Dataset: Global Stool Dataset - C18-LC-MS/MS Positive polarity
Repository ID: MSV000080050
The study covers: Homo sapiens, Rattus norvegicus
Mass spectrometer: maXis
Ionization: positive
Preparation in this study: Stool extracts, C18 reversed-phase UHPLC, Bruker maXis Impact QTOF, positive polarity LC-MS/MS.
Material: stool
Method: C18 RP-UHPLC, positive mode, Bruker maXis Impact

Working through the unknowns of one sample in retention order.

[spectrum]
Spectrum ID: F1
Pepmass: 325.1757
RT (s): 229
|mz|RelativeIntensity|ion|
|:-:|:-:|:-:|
|96.046|5||
|108.078|5||
|109.064|5|C7H9O+|
|120.080|4|C8H10N+|
|122.059|5|C7H8NO+|
|126.092|26|C7H12NO+|
|136.075|100|C8H10NO+|
|137.060|26|C8H9O2+|
|138.059|6||
|164.070|64|C9H10NO2+|
|164.997|5||
|165.055|21|C9H9O3+|
|182.079|26|C9H12NO3+|
|182.113|4||
|183.085|5||
|190.051|4||
|200.089|7||
|209.135|4||
|222.109|6||
|235.025|4||
|245.118|4|C15H17O3+ (CH8N2O2 lost)|
|249.116|5||
|250.106|12|C13H16NO4+ (C3H9NO lost)|
|264.117|7||
|267.063|5||
|274.106|6||
|308.149|4|C16H22NO5+ (NH3 lost)|
|323.195|6||
Assignment: Ion formula probably C16H25N2O5+. Confidence 0.59.

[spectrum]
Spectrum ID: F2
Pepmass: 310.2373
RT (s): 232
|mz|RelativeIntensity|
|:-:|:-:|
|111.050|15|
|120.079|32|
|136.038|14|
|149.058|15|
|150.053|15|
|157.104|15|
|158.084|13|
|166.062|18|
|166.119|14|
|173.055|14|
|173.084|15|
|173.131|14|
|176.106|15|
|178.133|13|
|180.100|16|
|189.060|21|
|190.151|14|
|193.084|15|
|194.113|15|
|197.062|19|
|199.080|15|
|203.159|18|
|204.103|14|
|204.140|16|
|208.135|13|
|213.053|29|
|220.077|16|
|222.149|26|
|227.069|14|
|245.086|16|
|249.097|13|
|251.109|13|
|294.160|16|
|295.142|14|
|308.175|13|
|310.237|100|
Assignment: Ion formula probably C18H32NO3+. Some main peaks are unassigned, so the spectrum may be mixed.

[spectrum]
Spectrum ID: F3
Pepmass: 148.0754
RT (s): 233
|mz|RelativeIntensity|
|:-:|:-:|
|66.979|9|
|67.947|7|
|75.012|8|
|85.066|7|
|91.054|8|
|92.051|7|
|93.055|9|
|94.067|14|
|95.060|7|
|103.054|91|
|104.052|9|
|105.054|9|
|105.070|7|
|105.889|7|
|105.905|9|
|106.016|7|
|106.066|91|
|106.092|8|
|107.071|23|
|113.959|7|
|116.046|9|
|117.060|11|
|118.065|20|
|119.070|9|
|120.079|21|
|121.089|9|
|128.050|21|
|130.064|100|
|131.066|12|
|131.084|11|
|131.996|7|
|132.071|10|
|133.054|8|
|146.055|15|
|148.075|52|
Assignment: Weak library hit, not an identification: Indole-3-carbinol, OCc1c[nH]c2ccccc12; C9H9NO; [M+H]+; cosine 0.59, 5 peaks. Candidate ion formulas, none certain: C9H10NO+ (48% of fragment height). Top candidate: [M+H]+ of C9H9NO. Under C9H10NO+: fragment formulas: 130.064 C9H8N+, 120.079 C8H10N+, 118.065 C8H8N+, 106.066 C7H8N+, 105.070 C8H9+, 103.054 C8H7+, 91.054 C7H7+. Mass differences fit H2O to 130.064, CO to 120.079, C2H2O to 106.066, CH3NO to 103.054.

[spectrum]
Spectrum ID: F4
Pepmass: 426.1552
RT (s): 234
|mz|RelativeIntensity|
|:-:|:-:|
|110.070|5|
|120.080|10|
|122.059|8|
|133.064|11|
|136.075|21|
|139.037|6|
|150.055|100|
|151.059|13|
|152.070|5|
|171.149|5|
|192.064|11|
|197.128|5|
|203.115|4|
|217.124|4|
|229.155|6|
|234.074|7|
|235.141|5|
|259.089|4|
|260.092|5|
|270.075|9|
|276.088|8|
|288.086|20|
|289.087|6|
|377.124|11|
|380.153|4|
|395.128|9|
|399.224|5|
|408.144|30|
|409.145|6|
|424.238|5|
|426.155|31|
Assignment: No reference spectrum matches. Candidate ion formulas, none certain: C23H24NO7+ (82% of fragment height). Top candidate: [M+H]+ of C23H23NO7. Under C23H24NO7+: peaks explained: 408.144 C23H22NO6+, 288.086 C15H14NO5+, 276.088 C14H14NO5+, 270.075 C15H12NO4+, 260.092 C14H14NO4+, 234.074 C12H12NO4+, 192.064 C10H10NO3+, 152.070 C8H10NO2+, 150.055 C8H8NO2+, 139.037 C7H7O3+, 136.075 C8H10NO+, 133.064 C9H9O+, 122.059 C7H8NO+, 120.080 C8H10N+. Mass differences fit H2O to 408.144.

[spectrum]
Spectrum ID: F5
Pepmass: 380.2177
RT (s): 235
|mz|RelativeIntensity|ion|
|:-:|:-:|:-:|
|108.080|5|C7H10N+|
|120.081|31|C8H10N+|
|121.087|5||
|129.067|5||
|129.104|5||
|133.064|7|C9H9O+|
|134.097|5|C9H12N+|
|142.122|9|C8H16NO+|
|143.117|8|C7H15N2O+|
|158.097|8|C11H12N+|
|159.091|5|C10H11N2+|
|166.088|11||
|169.138|8||
|185.053|5||
|187.078|5||
|187.143|100|C9H19N2O2+|
|188.064|5||
|188.145|11||
|193.048|7|C10H9O4+|
|198.091|7|C13H12NO+|
|199.103|5||
|209.134|5||
|214.146|5||
|221.127|9|C12H17N2O2+|
|228.101|5||
|245.106|5||
|249.120|7||
|255.103|5||
|261.125|5||
|269.107|5||
|271.158|6||
|279.168|7|C15H23N2O3+|
|304.120|5||
|344.099|5||
|361.130|5||
|378.192|6||
Assignment: Tentatively Thr-Leu-Phe, CC(C)CC(NC(=O)C(N)C(C)O)C(=O)NC(Cc1ccccc1)C(=O)O or a related isomer (C19H29N3O5, [M+H]+). Class: Polypeptides. Confidence 0.51.
Possible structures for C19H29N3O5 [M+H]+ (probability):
  Thr-Leu-Phe, CC(C)CC(NC(=O)C(N)C(C)O)C(=O)NC(Cc1ccccc1)C(=O)O (0.28)
  Thr-Ile-Phe, CCC(C)C(NC(=O)C(N)C(C)O)C(=O)NC(Cc1ccccc1)C(=O)O (0.23)
  not listed (0.49)

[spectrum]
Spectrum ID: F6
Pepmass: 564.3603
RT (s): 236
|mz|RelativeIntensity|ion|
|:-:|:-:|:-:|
|102.056|5||
|116.070|5||
|129.105|6||
|131.070|9|C6H11O3+|
|133.085|100|C6H13O3+|
|134.089|7||
|136.076|10||
|157.132|8||
|167.080|6||
|171.082|7||
|173.122|9||
|175.094|7||
|176.097|5||
|177.112|64|C8H17O4+|
|178.109|7||
|180.101|6|C10H14NO2+|
|205.097|7||
|207.112|5||
|215.136|5||
|219.119|7||
|221.137|17|C10H21O5+|
|229.118|7||
|231.105|6||
|235.152|5|C11H23O5+|
|249.127|7|C18H17O+|
|254.146|5||
|263.150|6|C12H23O6+|
|265.177|6|C16H25O3+|
|301.135|6||
|336.125|7||
|345.138|5||
|373.117|6||
|415.249|7|C18H39O10+|
|443.280|5|C20H43O10+|
|547.336|16||
|548.332|6||
Assignment: [M+NH4]+ of C24H50O13, probably dodecaethylene glycol, OCCOCCOCCOCCOCCOCCOCCOCCOCCOCCOCCOCCO. Class: Organooxygen compounds. Confidence 0.82.
Possible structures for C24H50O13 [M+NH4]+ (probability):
  dodecaethylene glycol, OCCOCCOCCOCCOCCOCCOCCOCCOCCOCCOCCOCCO (0.82)
  not listed (0.18)

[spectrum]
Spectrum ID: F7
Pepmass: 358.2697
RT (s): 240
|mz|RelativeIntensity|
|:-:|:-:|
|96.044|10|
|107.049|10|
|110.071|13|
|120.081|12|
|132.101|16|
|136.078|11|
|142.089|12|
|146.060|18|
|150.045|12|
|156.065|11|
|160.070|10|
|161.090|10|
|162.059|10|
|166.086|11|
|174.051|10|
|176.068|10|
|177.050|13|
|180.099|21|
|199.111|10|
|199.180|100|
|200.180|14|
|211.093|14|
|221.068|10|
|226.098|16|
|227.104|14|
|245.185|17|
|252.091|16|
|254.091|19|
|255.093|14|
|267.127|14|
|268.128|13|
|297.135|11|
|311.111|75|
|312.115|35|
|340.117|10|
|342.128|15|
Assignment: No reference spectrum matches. No confident formula. Low-mass fragments fit 161.090 C6H13N2O3+, 120.081 C8H10N+.

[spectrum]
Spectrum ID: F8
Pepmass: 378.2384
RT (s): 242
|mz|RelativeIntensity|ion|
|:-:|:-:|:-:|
|103.055|7|C8H7+|
|108.076|5||
|120.081|100|C8H10N+|
|121.084|9||
|122.096|6|C8H12N+|
|124.073|5||
|138.063|7||
|139.044|6||
|141.050|5||
|155.078|7||
|157.100|7|C12H13+|
|165.095|6||
|166.086|29|C9H12NO2+|
|169.134|6|C9H17N2O+|
|176.108|14||
|180.103|8|C10H14NO2+|
|183.078|5||
|185.164|97|C10H21N2O+|
|186.166|10||
|187.144|9|C9H19N2O2+|
|195.083|6||
|201.093|5||
|213.159|26|C11H21N2O2+|
|216.097|6|C8H14N3O4+|
|217.133|6|C13H17N2O+|
|219.147|13|C13H19N2O+|
|229.156|6||
|233.127|6|C13H17N2O2+|
|233.155|5|C15H21O2+|
|247.147|5|C19H19+|
|261.087|5||
|265.155|14|C14H21N2O3+|
|270.078|6||
|271.100|5||
|279.173|8||
|314.122|5||
Assignment: Tentatively Val-Leu-Phe, CC(C)CC(NC(=O)C(N)C(C)C)C(=O)NC(Cc1ccccc1)C(=O)O or a related isomer (C20H31N3O4, [M+H]+). Confidence 0.51.
Possible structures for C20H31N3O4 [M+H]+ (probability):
  Val-Leu-Phe, CC(C)CC(NC(=O)C(N)C(C)C)C(=O)NC(Cc1ccccc1)C(=O)O (0.08)
  Val-Ile-Phe, CCC(C)C(NC(=O)C(N)C(C)C)C(=O)NC(Cc1ccccc1)C(=O)O (0.06)
  Ile-Val-Phe, CCC(C)C(N)C(=O)NC(C(=O)NC(Cc1ccccc1)C(=O)O)C(C)C (0.03)
  not listed (0.83)
